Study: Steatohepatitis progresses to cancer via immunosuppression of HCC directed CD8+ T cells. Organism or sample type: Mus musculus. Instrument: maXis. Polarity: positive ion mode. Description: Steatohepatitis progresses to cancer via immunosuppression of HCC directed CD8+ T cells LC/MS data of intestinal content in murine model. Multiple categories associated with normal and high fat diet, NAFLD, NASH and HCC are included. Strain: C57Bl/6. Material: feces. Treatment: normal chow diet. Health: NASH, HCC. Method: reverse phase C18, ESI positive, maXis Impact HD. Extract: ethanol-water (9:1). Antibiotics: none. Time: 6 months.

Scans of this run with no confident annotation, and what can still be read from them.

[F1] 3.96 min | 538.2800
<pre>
85.027/128
141.131/111
148.004/898
151.084/128
166.016/98 = C4H8NO4S+
186.991/115 = C3H7O7S+
199.179/128
201.096/115 = C10H17O2S+
232.070/131
258.147/98
279.172/105
334.100/108
340.690/134
434.353/111
482.269/102
502.256/514
503.270/190
506.728/134
508.271/108 = C25H43NNaO6S+
518.278/151
519.306/138
520.191/121
520.276/426 = C26H43NNaO6S+
534.960/115
535.254/213
536.237/249
536.279/118
538.278/999 = precursor
</pre>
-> Tentative composition C26H45NNaO7S+. Class: Steroids and steroid derivatives.

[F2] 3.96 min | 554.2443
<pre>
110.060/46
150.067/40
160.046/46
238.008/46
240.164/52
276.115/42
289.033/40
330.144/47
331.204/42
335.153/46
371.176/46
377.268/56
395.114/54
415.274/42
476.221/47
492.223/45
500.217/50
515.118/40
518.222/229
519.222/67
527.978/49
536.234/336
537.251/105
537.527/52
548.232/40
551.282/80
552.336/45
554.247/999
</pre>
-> Neutral losses: H2O to 536.234, 2 H2O to 518.222.

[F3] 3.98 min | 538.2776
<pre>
86.095/100 = C5H12N+
146.052/71
148.006/999
149.014/138
161.128/116
163.036/107 = C7H8NaO3+
175.079/81 = C8H15O2S+
197.134/97
209.012/69 = C6H9O6S+
215.186/85
250.180/126
252.909/74
258.123/74
260.078/69
271.057/76
277.217/71
325.119/71
371.222/74
404.736/74
473.265/93
474.215/128
502.245/109
507.501/97
521.816/71
523.315/76
536.235/214
536.331/95
538.275/987 = precursor
</pre>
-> The ion is C26H45NNaO7S+. Class: Steroids and steroid derivatives. This scan alone may not settle the call.

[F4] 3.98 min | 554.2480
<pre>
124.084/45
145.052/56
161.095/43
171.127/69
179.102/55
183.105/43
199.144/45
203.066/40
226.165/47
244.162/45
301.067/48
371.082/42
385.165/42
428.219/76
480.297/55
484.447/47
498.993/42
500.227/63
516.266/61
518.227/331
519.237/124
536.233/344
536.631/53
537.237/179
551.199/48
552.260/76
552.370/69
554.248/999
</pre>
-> Neutral losses: H2O to 536.233, 2 H2O to 518.227.

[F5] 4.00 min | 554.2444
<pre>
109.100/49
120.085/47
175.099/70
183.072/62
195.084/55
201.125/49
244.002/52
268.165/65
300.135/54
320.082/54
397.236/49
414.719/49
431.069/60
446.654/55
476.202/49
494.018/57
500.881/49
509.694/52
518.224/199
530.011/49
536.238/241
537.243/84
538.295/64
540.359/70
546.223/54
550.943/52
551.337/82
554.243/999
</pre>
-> Ranked ion formulas (unconfirmed): C23H40NO14+ (score 0.35, explains 55%). Neutral losses: H2O to 536.238, 2 H2O to 518.224.

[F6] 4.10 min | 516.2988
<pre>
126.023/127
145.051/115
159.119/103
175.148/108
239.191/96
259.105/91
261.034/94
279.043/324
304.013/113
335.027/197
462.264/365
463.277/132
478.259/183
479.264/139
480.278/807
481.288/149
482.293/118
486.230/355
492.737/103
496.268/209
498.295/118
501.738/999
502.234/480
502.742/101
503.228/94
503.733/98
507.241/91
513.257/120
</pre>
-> Tentative composition C26H46NO7S+.

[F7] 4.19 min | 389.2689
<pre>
91.054/61 = C7H7+
95.087/72 = C7H11+
119.091/122
130.049/66
155.106/61 = C9H15O2+
180.033/91
211.149/140 = C16H19+
233.158/74
247.131/78 = C15H19O3+
269.192/61 = C19H25O+
297.174/78
327.227/70
332.229/65
343.101/74
344.651/82
353.250/389 = C24H33O2+
354.249/179
355.069/72
356.185/63
359.218/61 = C22H31O4+
370.248/80
371.184/76
371.255/999 = C24H35O3+
372.265/287
384.164/78
387.200/127
387.734/66
389.267/557 = precursor
</pre>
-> Tentative composition C24H37O4+.

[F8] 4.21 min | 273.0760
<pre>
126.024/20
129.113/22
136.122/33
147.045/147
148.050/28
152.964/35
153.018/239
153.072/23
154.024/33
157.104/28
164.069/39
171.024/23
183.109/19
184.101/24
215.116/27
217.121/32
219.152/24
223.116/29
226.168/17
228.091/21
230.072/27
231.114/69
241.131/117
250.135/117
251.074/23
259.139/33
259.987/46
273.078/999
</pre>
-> C15H13O5+; most likely C15H12O5 as [M+H]+. No structure assigned.

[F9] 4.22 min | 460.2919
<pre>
95.087/126 = C7H11+
106.064/86 = C7H8N+
127.041/90
130.051/999 = C5H8NO3+
131.121/97
148.037/121
148.060/678 = C5H10NO4+
151.117/74
162.026/93
163.106/78
224.068/71
228.054/86
259.202/150
268.173/71 = C11H26NO6+
277.219/371 = C18H29O2+
278.225/121
281.147/90
295.219/133
299.161/71
327.091/83
338.160/124
347.675/90
411.977/88
440.271/131
441.259/97
442.289/390
443.277/121
458.252/117
</pre>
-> Tentative composition C23H42NO8+. This scan alone may not settle the call.

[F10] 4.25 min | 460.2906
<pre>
81.070/164 = C6H9+
93.071/155 = C7H9+
113.108/176
130.051/999 = C5H8NO3+
131.079/113
148.059/634 = C5H10NO4+
164.040/126
180.049/143 = C5H10NO6+
181.121/126 = C11H17O2+
182.038/130
194.060/130 = C13H8NO+
218.200/139
277.220/348
317.159/126 = C15H25O7+
326.229/126 = C18H32NO4+
328.063/147
329.207/118 = C21H29O3+
362.171/134
380.726/143
421.400/147
429.289/160
430.161/160
440.261/130
442.284/978 = C23H40NO7+
443.278/172
449.257/126
453.732/122
458.276/118
</pre>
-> Tentative composition C23H42NO8+. This scan alone may not settle the call.

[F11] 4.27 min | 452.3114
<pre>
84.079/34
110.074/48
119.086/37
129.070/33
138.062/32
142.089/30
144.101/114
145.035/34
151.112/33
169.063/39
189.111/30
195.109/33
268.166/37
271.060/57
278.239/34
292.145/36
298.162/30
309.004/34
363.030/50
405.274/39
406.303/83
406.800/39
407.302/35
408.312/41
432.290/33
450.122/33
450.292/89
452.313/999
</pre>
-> Tentative composition C24H42N3O5+. This scan alone may not settle the call.

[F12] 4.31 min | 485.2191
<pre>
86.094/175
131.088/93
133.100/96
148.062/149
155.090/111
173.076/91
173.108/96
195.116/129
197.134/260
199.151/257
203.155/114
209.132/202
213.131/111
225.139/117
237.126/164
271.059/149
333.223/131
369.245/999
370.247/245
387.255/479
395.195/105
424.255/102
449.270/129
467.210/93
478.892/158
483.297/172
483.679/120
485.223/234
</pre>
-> No confident match or formula.

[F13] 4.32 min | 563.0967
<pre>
86.094/111
141.106/62
144.084/62
188.084/62
215.086/64 = C17H11+
271.060/599
272.066/90
283.216/62
286.184/59
292.999/92
293.044/999
294.041/59
327.017/158
345.029/140
347.029/68
363.040/226
364.037/105
365.111/62
403.196/70
412.297/64
424.045/57
425.197/78
427.193/62
491.583/64
496.173/68
531.282/64
560.213/64
560.799/59
</pre>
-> The ion is C30H20NaO10+. This scan alone may not settle the call.

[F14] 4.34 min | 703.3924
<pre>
85.030/133 = C4H5O2+
97.026/212
127.038/237 = C6H7O3+
146.117/125
147.122/179
149.133/125 = C11H17+
163.058/175 = C6H11O5+
179.114/183
192.147/133
213.161/162
222.157/129
241.203/208
246.117/121
271.065/200 = C8H15O10+
275.995/154
343.681/196
355.265/595 = C24H35O2+
373.275/999 = C24H37O3+
374.269/200
391.284/350 = C24H39O4+
463.656/179
465.747/137
485.288/142
494.171/133
531.678/125
541.343/121 = C29H49O9+
572.341/121
697.344/133
</pre>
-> Tentative composition C35H59O14+.

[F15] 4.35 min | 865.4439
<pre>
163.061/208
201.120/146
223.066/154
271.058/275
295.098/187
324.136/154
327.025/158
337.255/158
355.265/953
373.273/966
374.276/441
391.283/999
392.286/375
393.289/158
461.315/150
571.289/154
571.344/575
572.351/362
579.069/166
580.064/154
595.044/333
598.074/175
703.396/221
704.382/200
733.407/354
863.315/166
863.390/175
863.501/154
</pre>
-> Neutral losses: C5H8O4 to 733.407, C6H10O5 to 703.396.

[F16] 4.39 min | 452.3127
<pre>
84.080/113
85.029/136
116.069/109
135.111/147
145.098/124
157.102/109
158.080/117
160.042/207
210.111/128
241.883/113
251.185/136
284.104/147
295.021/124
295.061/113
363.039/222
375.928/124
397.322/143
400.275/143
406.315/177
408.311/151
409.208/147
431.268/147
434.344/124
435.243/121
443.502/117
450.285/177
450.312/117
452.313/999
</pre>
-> Tentative composition C24H42N3O5+. This scan alone may not settle the call.

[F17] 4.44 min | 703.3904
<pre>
141.066/31
145.052/36
159.113/66
161.132/51 = C12H17+
163.058/42
173.128/30
181.123/37
211.153/38
215.182/50
295.103/105 = C11H19O9+
337.247/84
338.255/36
355.193/31
355.265/461 = C24H35O2+
356.266/190
373.274/656 = C24H37O3+
374.273/96
375.281/59
391.284/999 = C24H39O4+
392.287/176
393.290/50
438.196/34
467.554/29
496.109/37
541.335/60 = C29H49O9+
571.339/195
572.344/94
703.390/155 = precursor
</pre>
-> C35H59O14+; most likely C35H58O14 as [M+H]+. No structure assigned. Class: Steroids and steroid derivatives.

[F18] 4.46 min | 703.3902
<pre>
97.029/49 = C5H5O2+
133.048/44 = C5H9O4+
133.100/36
135.115/41 = C10H15+
145.050/39
149.134/33
159.115/38
163.061/45 = C6H11O5+
173.135/30
185.132/29
233.162/28
259.079/41 = C11H15O7+
295.102/50 = C11H19O9+
337.253/52 = C24H33O+
343.266/39
353.243/29
355.263/535 = C24H35O2+
356.268/118
373.275/716 = C24H37O3+
374.276/145
375.289/31
391.284/999 = C24H39O4+
392.288/218
393.296/34
541.336/87 = C29H49O9+
571.345/263 = C30H51O10+
572.352/104
703.385/145 = precursor
</pre>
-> C35H59O14+; most likely C35H58O14 as [M+H]+. No structure assigned. Class: Steroids and steroid derivatives.

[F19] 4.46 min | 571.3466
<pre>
145.050/64 = C6H9O4+
147.120/90
148.121/55
159.118/220 = C12H15+
160.120/73
161.139/65
165.129/92
187.151/82
195.140/60
199.145/51
213.167/83
223.147/105 = C17H19+
249.187/56 = C16H25O2+
271.061/60 = C15H11O5+
312.164/62
320.237/58
327.277/63
336.238/51
337.253/213
355.264/999
356.271/136
373.274/919 = C24H37O3+
374.275/185
389.262/128
391.286/918 = C24H39O4+
392.147/64
392.279/99
400.376/51
</pre>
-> C30H51O10+; most likely C30H50O10 as [M+H]+. No structure assigned. This scan alone may not settle the call.
Candidates for C30H50O10 [M+H]+, with the chance of each: CC(CCC(=O)O)C1CCC2C3C(O)CC4CC(OC5OC(CO)C(O)C(O)C5O)CCC4(C)C3CC(O)C12C: 0.13; CC(CCC(=O)O)C1CCC2C3C(O)C(O)C4CC(OC5OC(CO)C(O)C(O)C5O)CCC4(C)C3CCC12C: 0.08; other: 0.79
